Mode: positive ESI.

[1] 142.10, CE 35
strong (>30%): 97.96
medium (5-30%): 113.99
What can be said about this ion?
Tentative composition C6H12N3O+. A better scan would help confirm this. RT 16.3 min.

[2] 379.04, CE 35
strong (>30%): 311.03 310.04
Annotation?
Likely inorganic or metal-containing ion. A better scan would help confirm this. (p = 0.78). RT 16.7 min.

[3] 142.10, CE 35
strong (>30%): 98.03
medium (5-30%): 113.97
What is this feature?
The ion is C6H12N3O+. A better scan would help confirm this. (p = 0.91). RT 16.7 min.

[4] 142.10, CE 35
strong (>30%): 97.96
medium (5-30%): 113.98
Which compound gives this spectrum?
Tentative composition C6H12N3O+. A better scan would help confirm this. RT 16.5 min.

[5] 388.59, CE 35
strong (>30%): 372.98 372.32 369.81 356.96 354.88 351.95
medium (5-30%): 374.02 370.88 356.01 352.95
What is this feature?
Likely inorganic or metal-containing ion. (p = 0.65). RT 16.8 min.

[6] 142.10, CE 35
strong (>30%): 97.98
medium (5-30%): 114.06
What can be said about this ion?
Tentative composition C6H12N3O+. A better scan would help confirm this. The spectrum may be mixed. RT 16.5 min.

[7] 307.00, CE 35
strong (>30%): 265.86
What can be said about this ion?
Likely inorganic or metal-containing ion. A better scan would help confirm this. (p = 0.78). RT 16.8 min.

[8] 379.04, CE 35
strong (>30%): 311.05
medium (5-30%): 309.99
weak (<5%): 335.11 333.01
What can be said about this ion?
Likely inorganic or metal-containing ion. A better scan would help confirm this. (p = 0.78). RT 16.4 min.

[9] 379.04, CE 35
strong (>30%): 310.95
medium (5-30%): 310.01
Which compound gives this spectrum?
Likely inorganic or metal-containing ion. A better scan would help confirm this. (p = 0.78). RT 16.6 min.

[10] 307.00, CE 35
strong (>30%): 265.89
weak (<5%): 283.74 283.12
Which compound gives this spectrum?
Likely inorganic or metal-containing ion. A better scan would help confirm this. (p = 0.78). RT 16.7 min.

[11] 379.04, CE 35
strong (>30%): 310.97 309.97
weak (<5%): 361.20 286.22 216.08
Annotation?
Likely inorganic or metal-containing ion. (p = 0.65). RT 16.6 min.

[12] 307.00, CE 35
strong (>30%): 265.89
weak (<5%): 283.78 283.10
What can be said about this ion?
Likely inorganic or metal-containing ion. (p = 0.65). RT 16.5 min.

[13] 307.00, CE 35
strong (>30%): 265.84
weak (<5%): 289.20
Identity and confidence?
Likely inorganic or metal-containing ion. A better scan would help confirm this. (p = 0.78). RT 16.1 min.

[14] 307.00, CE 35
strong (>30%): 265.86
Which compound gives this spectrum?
Likely inorganic or metal-containing ion. A better scan would help confirm this. (p = 0.78). RT 16.6 min.

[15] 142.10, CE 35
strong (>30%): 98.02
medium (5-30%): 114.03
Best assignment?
Tentative composition C6H12N3O+. A better scan would help confirm this. RT 16.6 min.

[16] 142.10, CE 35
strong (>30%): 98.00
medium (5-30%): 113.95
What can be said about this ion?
The ion is C6H12N3O+. A better scan would help confirm this. RT 16.7 min.

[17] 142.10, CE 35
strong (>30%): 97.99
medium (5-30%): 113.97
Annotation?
Tentative composition C6H12N3O+. A better scan would help confirm this. RT 16.4 min.

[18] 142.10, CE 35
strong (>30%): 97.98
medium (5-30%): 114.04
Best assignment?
Tentative composition C6H12N3O+. A better scan would help confirm this. RT 16.4 min.

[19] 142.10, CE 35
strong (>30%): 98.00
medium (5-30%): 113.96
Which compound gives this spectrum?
Tentative composition C6H12N3O+. A better scan would help confirm this. The spectrum may be mixed. RT 16.4 min.

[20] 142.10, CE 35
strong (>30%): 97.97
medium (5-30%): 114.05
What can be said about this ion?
Tentative composition C6H12N3O+. A better scan would help confirm this. RT 16.6 min.

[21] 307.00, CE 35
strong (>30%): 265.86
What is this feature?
Likely inorganic or metal-containing ion. A better scan would help confirm this. (p = 0.78). RT 16.7 min.

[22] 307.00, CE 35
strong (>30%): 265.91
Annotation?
Likely inorganic or metal-containing ion. A better scan would help confirm this. (p = 0.78). RT 16.6 min.

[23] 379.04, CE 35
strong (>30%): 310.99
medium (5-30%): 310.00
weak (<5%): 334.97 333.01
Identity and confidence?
Likely inorganic or metal-containing ion. A better scan would help confirm this. (p = 0.78). RT 16.4 min.

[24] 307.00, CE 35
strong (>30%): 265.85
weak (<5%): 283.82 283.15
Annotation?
Likely inorganic or metal-containing ion. (p = 0.65). RT 16.2 min.

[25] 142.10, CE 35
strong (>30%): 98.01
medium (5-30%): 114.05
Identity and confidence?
Tentative composition C6H12N3O+. A better scan would help confirm this. RT 16.8 min.

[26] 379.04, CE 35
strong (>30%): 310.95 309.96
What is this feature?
Likely inorganic or metal-containing ion. (p = 0.65). RT 16.6 min.

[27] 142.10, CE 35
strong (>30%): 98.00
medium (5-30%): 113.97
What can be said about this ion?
Tentative composition C6H12N3O+. A better scan would help confirm this. RT 16.5 min.

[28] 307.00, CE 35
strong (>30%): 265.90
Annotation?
Likely inorganic or metal-containing ion. (p = 0.80). RT 16.7 min.

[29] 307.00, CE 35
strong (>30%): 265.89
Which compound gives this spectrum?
Likely inorganic or metal-containing ion. A better scan would help confirm this. (p = 0.78). RT 16.8 min.

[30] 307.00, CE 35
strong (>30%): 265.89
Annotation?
Likely inorganic or metal-containing ion. A better scan would help confirm this. (p = 0.78). RT 16.6 min.

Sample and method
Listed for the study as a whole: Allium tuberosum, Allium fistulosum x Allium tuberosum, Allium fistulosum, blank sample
Instrument: LTQ-FT (Thermo Fisher Scientific)
Sample metadata: organism: Allium fistulosum; tissue: leaf; cultivar: Nissatonegi
Study: Comaparaive metabolite analysis of three Allium species
